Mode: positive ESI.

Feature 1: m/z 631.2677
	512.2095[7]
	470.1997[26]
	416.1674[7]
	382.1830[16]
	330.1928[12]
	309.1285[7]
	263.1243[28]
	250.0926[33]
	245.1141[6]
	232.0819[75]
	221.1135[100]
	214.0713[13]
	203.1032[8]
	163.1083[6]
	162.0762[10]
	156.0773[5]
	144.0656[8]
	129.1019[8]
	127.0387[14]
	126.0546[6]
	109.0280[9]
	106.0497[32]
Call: Small ions: 163.1083 C6H15N2O3+, 144.0656 C6H10NO3+, 106.0497 C3H8NO3+. Observed at 42 s.

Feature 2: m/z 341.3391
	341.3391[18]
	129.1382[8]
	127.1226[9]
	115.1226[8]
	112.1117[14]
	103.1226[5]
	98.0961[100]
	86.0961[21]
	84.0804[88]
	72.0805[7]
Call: Small ions: 129.1382 C7H17N2+, 127.1226 C7H15N2+, 115.1226 C6H15N2+, 112.1117 C7H14N+, 103.1226 C5H15N2+, 98.0961 C6H12N+, 86.0961 C5H12N+, 84.0804 C5H10N+, 72.0805 C4H10N+. Formula candidates: C18H41N6+ 0.18. Observed at 45 s.

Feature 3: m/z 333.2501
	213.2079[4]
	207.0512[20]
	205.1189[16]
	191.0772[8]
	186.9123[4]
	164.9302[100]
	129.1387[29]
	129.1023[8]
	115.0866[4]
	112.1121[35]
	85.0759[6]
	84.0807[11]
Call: Small ions: 129.1387 C7H17N2+, 129.1023 C6H13N2O+, 112.1121 C7H14N+, 85.0759 C4H9N2+, 84.0807 C5H10N+. Observed at 46 s.

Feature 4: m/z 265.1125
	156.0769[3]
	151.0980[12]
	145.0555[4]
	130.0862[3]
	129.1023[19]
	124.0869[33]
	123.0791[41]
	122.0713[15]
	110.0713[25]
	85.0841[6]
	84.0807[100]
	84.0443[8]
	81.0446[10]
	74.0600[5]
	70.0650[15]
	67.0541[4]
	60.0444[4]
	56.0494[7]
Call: Tentative composition C12H17N4OS+. (p = 0.66). Observed at 37 s.
Peaks: 151.0980 = C7H11N4+; 129.1023 = C6H13N2O+; 124.0869 = C6H10N3+; 123.0791 = C6H9N3+•; 122.0713 = C6H8N3+; 110.0713 = C5H8N3+; 84.0807 = C5H10N+; 84.0443 = C4H6NO+; 81.0446 = C4H5N2+; 74.0600 = C3H8NO+; 70.0650 = C4H8N+; 67.0541 = C5H7+; 60.0444 = C2H6NO+; 56.0494 = C3H6N+

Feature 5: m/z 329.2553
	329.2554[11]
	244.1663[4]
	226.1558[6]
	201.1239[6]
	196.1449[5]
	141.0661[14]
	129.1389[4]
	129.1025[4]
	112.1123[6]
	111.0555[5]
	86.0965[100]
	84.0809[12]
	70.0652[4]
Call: Tentative composition C16H33N4O3+. (p = 0.56). Observed at 40 s.
Peaks: 329.2554 = precursor; 226.1558 = C11H20N3O2+; 201.1239 = C9H17N2O3+; 196.1449 = C10H18N3O+; 141.0661 = C6H9N2O2+; 129.1389 = C7H17N2+; 112.1123 = C7H14N+; 111.0555 = C5H7N2O+; 86.0965 = C5H12N+; 84.0809 = C5H10N+

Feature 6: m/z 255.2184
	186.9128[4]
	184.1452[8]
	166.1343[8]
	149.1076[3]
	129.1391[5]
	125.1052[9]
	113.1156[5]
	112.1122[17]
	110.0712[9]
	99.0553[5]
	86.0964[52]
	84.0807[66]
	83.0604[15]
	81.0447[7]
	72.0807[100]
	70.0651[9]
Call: Tentative composition C13H27N4O+. (p = 0.54). Observed at 46 s.
Peaks: 184.1452 = C9H18N3O+ (C4H9N lost); 166.1343 = C9H16N3+ (C4H11NO lost); 129.1391 = C7H17N2+; 112.1122 = C7H14N+; 110.0712 = C5H8N3+; 99.0553 = C4H7N2O+; 86.0964 = C5H12N+; 84.0807 = C5H10N+; 83.0604 = C4H7N2+; 81.0447 = C4H5N2+; 72.0807 = C4H10N+; 70.0651 = C4H8N+

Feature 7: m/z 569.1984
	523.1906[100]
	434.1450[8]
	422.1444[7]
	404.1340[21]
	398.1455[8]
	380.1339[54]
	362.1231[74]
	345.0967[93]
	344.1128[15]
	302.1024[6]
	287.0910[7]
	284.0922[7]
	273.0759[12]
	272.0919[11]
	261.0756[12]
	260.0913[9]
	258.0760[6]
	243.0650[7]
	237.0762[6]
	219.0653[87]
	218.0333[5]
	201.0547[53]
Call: Losses from the precursor: CH2O2 to 523.1906. Formula candidates: C25H33N2O13+ 0.84. Assuming C25H33N2O13+: fragments: 523.1906 C24H31N2O11+, 434.1450 C21H24NO9+, 422.1444 C20H24NO9+, 404.1340 C20H22NO8+, 398.1455 C18H24NO9+, 380.1339 C18H22NO8+, 362.1231 C18H20NO7+, 345.0967 C18H17O7+, 344.1128 C18H18NO6+, 302.1024 C16H16NO5+, 287.0910 C16H15O5+, 284.0922 C16H14NO4+, 273.0759 C15H13O5+, 272.0919 C15H14NO4+, 261.0756 C14H13O5+, 260.0913 C14H14NO4+, 258.0760 C14H12NO4+, 243.0650 C14H11O4+, 237.0762 C12H13O5+, 219.0653 C12H11O4+, 201.0547 C12H9O3+. Observed at 43 s.

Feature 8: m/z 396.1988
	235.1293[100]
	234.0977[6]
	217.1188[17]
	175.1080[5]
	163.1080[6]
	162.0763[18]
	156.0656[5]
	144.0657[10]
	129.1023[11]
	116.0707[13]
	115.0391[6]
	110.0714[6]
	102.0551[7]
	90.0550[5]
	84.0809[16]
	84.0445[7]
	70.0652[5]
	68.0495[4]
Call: Formula candidates: C15H30N3O9+ 0.66. Assuming C15H30N3O9+: assigned ions: 235.1293 C9H19N2O5+, 234.0977 C9H16NO6+, 217.1188 C9H17N2O4+, 175.1080 C7H15N2O3+, 163.1080 C6H15N2O3+, 162.0763 C6H12NO4+, 156.0656 C7H10NO3+, 144.0657 C6H10NO3+, 129.1023 C6H13N2O+, 116.0707 C5H10NO2+, 115.0391 C5H7O3+, 110.0714 C5H8N3+, 102.0551 C4H8NO2+, 90.0550 C3H8NO2+, 84.0809 C5H10N+, 84.0445 C4H6NO+, 70.0652 C4H8N+, 68.0495 C4H6N+. Observed at 39 s.

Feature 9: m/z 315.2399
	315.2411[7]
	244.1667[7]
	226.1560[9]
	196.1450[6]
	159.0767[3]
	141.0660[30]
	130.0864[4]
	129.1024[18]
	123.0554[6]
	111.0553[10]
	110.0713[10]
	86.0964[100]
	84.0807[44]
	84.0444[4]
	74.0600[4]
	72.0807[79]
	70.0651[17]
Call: Formula candidates: C15H31N4O3+ 0.67. If right, neutral C15H30N4O3, [M+H]+. Assuming C15H31N4O3+: peaks explained: 244.1667 C11H22N3O3+, 226.1560 C11H20N3O2+, 196.1450 C10H18N3O+, 141.0660 C6H9N2O2+, 130.0864 C6H12NO2+, 129.1024 C6H13N2O+, 123.0554 C6H7N2O+, 111.0553 C5H7N2O+, 110.0713 C5H8N3+, 86.0964 C5H12N+, 84.0807 C5H10N+, 84.0444 C4H6NO+, 72.0807 C4H10N+, 70.0651 C4H8N+. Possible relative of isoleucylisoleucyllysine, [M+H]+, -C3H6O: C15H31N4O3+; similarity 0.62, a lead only. Observed at 40 s.

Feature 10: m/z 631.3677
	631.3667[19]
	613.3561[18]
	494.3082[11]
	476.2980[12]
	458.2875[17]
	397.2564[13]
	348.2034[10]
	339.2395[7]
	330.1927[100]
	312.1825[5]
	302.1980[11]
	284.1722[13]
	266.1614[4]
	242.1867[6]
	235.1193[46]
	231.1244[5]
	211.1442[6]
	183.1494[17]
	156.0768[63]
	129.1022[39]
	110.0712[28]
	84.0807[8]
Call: Likely formula C29H46N10O6 ([M+H]+, ion C29H47N10O6+). Class: Polypeptides. (p = 0.87). Observed at 49 s.
Candidates for C29H46N10O6 [M+H]+, with the chance of each: 0.07 CC(C)CC(NC(=O)C1CCCN1C(=O)C(N)Cc1cnc[nH]1)C(=O)NC(CCCCN)C(=O)NC(Cc1cnc[nH]1)C(=O)O (in silico); 0.03 CCC(C)C(NC(=O)C1CCCN1C(=O)C(N)Cc1cnc[nH]1)C(=O)NC(CCCCN)C(=O)NC(Cc1cnc[nH]1)C(=O)O (in silico); 0.90 other
Peaks: 631.3667 = precursor; 613.3561 = C29H45N10O5+ (H2O lost); 494.3082 = C23H40N7O5+; 476.2980 = C23H38N7O4+; 458.2875 = C23H36N7O3+; 348.2034 = C17H26N5O3+; 339.2395 = C17H31N4O3+; 312.1825 = C17H22N5O+; 302.1980 = C16H24N5O+; 284.1722 = C12H22N5O3+; 266.1614 = C12H20N5O2+; 242.1867 = C12H24N3O2+; 235.1193 = C11H15N4O2+; 231.1244 = C12H15N4O+; 211.1442 = C11H19N2O2+; 183.1494 = C10H19N2O+; 156.0768 = C6H10N3O2+; 129.1022 = C6H13N2O+; 110.0712 = C5H8N3+; 84.0807 = C5H10N+

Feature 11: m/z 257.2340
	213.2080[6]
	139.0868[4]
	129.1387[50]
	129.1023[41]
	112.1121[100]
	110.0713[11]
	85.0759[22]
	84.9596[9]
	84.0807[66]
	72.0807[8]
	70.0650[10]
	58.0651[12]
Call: Small ions: 129.1387 C7H17N2+, 129.1023 C6H13N2O+, 112.1121 C7H14N+, 85.0759 C4H9N2+, 84.0807 C5H10N+, 72.0807 C4H10N+, 70.0650 C4H8N+, 58.0651 C3H8N+. Formula candidates: C13H29N4O+ 0.31. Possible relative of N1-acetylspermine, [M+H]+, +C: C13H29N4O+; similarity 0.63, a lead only. Observed at 41 s.

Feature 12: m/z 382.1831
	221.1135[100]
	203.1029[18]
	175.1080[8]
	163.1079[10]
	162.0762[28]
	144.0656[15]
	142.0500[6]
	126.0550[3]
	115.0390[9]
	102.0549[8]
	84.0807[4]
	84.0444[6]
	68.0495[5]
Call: Tentative composition C14H28N3O9+. (p = 0.65). Observed at 39 s.
Peaks: 221.1135 = C8H17N2O5+; 203.1029 = C8H15N2O4+; 175.1080 = C7H15N2O3+; 163.1079 = C6H15N2O3+; 162.0762 = C6H12NO4+; 144.0656 = C6H10NO3+; 142.0500 = C6H8NO3+; 115.0390 = C5H7O3+; 102.0549 = C4H8NO2+; 84.0807 = C5H10N+; 84.0444 = C4H6NO+; 68.0495 = C4H6N+

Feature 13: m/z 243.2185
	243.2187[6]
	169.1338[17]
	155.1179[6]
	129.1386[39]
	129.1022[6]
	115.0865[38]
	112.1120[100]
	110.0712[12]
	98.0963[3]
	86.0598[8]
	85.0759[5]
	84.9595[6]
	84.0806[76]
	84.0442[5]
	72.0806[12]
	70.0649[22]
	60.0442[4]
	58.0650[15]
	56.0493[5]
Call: Tentative composition C12H27N4O+. (p = 0.64). Observed at 41 s.
Peaks: 243.2187 = precursor; 169.1338 = C9H17N2O+ (C3H10N2 lost); 155.1179 = C8H15N2O+ (C4H12N2 lost); 129.1386 = C7H17N2+; 129.1022 = C6H13N2O+; 115.0865 = C5H11N2O+; 112.1120 = C7H14N+; 110.0712 = C5H8N3+; 86.0598 = C4H8NO+; 85.0759 = C4H9N2+; 84.0806 = C5H10N+; 84.0442 = C4H6NO+; 72.0806 = C4H10N+; 70.0649 = C4H8N+; 60.0442 = C2H6NO+; 58.0650 = C3H8N+; 56.0493 = C3H6N+

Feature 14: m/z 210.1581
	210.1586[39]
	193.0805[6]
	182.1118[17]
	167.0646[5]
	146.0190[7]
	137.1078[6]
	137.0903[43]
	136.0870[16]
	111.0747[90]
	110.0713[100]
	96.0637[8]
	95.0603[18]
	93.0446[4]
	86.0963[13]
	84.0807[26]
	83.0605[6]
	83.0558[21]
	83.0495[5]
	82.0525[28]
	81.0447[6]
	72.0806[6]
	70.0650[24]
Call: Small ions: 136.0870 C7H10N3+, 95.0603 C5H7N2+, 86.0963 C5H12N+, 84.0807 C5H10N+, 81.0447 C4H5N2+, 72.0806 C4H10N+, 70.0650 C4H8N+. Observed at 49 s.

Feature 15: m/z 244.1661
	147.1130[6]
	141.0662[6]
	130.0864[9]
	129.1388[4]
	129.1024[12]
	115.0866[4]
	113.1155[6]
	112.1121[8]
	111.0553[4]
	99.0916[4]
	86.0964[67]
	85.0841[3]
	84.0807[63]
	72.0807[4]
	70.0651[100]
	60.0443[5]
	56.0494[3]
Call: Likely formula C11H21N3O3 ([M+H]+, ion C11H22N3O3+). Class: Carboxylic acids and derivatives. (p = 0.90). Observed at 41 s.
Candidates for C11H21N3O3 [M+H]+, with the chance of each: 0.06 Lysylproline, NCCCCC(N)C(=O)N1CCCC1C(=O)O; 0.05 prolyllysine, NCCCCC(NC(=O)C1CCCN1)C(=O)O; 0.89 other
Peaks: 147.1130 = C6H15N2O2+ (C5H7NO lost); 141.0662 = C6H9N2O2+; 130.0864 = C6H12NO2+; 129.1024 = C6H13N2O+; 115.0866 = C5H11N2O+; 112.1121 = C7H14N+; 111.0553 = C5H7N2O+; 86.0964 = C5H12N+; 84.0807 = C5H10N+; 70.0651 = C4H8N+; 60.0443 = C2H6NO+

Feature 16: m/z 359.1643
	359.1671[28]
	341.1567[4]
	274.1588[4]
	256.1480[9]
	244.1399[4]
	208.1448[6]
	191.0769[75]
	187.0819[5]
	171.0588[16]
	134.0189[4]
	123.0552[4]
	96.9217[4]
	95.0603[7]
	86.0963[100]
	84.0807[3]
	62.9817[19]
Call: Small ions: 95.0603 C5H7N2+, 86.0963 C5H12N+. Formula candidates: C16H27N2O5S+ 0.17. Observed at 47 s.

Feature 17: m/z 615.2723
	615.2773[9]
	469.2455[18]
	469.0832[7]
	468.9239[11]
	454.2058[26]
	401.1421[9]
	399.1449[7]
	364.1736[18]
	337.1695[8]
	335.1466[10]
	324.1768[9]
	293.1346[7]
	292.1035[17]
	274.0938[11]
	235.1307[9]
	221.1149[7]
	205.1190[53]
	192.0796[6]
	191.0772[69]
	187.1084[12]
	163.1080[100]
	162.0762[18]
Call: Likely formula C23H42N4O15 ([M+H]+, ion C23H43N4O15+). (p = 0.87). Observed at 45 s.
Peaks: 615.2773 = precursor; 401.1421 = C13H25N2O12+; 335.1466 = C13H23N2O8+; 324.1768 = C12H26N3O7+; 293.1346 = C11H21N2O7+; 292.1035 = C11H18NO8+; 274.0938 = C14H14N2O4+•; 205.1190 = C8H17N2O4+; 191.0772 = C5H11N4O4+; 187.1084 = C8H15N2O3+; 163.1080 = C6H15N2O3+; 162.0762 = C6H12NO4+

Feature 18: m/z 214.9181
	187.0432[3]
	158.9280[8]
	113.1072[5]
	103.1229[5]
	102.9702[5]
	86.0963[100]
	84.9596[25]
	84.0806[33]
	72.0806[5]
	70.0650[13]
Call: Reads as inorganic or metal-containing ion. A better scan would help confirm this. (p = 0.78). Observed at 43 s.

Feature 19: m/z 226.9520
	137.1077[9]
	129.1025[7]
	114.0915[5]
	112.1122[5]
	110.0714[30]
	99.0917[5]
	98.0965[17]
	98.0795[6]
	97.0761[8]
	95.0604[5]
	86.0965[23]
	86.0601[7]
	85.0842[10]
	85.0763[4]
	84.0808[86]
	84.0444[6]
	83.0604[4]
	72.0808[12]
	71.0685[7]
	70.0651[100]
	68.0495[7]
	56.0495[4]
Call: No confident match or formula. Observed at 49 s.

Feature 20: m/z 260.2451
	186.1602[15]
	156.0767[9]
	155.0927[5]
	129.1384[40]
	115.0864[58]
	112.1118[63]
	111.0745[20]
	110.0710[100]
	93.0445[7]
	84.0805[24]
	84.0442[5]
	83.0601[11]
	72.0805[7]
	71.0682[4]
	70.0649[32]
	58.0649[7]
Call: [M+H]+ of C12H29N5O; a weak lead is NCCCNCCCCNCCCNC(=O)CN or something close to it. Class: Carboxylic acids and derivatives. (p = 0.52). Observed at 42 s.
Candidates for C12H29N5O [M+H]+, with the chance of each: 0.37 NCCCNCCCCNCCCNC(=O)CN; 0.63 other
Peaks: 186.1602 = C9H20N3O+ (C3H10N2 lost); 129.1384 = C7H17N2+; 115.0864 = C5H11N2O+; 112.1118 = C7H14N+; 110.0710 = C5H8N3+; 93.0445 = C5H5N2+; 84.0805 = C5H10N+; 84.0442 = C4H6NO+; 83.0601 = C4H7N2+; 72.0805 = C4H10N+; 70.0649 = C4H8N+; 58.0649 = C3H8N+

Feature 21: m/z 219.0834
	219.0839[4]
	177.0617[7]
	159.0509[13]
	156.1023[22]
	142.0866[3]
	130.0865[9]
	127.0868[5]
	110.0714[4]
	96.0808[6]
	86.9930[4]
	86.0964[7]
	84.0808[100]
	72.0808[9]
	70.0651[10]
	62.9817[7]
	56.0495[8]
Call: Small ions: 96.0808 C6H10N+, 84.0808 C5H10N+, 72.0808 C4H10N+, 70.0651 C4H8N+, 56.0495 C3H6N+. Observed at 49 s.

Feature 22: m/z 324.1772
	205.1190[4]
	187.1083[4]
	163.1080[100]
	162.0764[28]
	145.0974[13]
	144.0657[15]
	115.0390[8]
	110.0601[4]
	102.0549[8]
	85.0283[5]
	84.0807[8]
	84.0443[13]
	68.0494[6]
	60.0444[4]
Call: Likely formula C12H25N3O7 ([M+H]+, ion C12H26N3O7+). Class: Organooxygen compounds. (p = 0.99). Observed at 38 s.
Candidates for C12H25N3O7 [M+H]+, with the chance of each: 0.27 4-O-(6-Amino-6-deoxy-glucopyranosyl)-2-deoxy-streptamine, NCC1OC(OC2C(N)CC(N)C(O)C2O)C(O)C(O)C1O; 0.21 Paromamine, NC1CC(N)C(OC2OC(CO)C(O)C(O)C2N)C(O)C1O; 0.10 Tobramycin, fragment AB or degraded, NC1CC(N)C(OC2OC(CO)C(O)C(N)C2O)C(O)C1O; 0.42 other
Peaks: 205.1190 = C8H17N2O4+; 163.1080 = C6H15N2O3+; 162.0764 = C6H12NO4+; 145.0974 = C6H13N2O2+; 144.0657 = C6H10NO3+; 115.0390 = C5H7O3+; 102.0549 = C4H8NO2+; 85.0283 = C4H5O2+; 84.0807 = C5H10N+; 84.0443 = C4H6NO+; 68.0494 = C4H6N+

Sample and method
Source: Escherichia coli
Instrument: Orbitrap ID-X
Medium: LB
Extract: XAD resin
Method: Orbitrap ID-X LC-MS/MS
Project: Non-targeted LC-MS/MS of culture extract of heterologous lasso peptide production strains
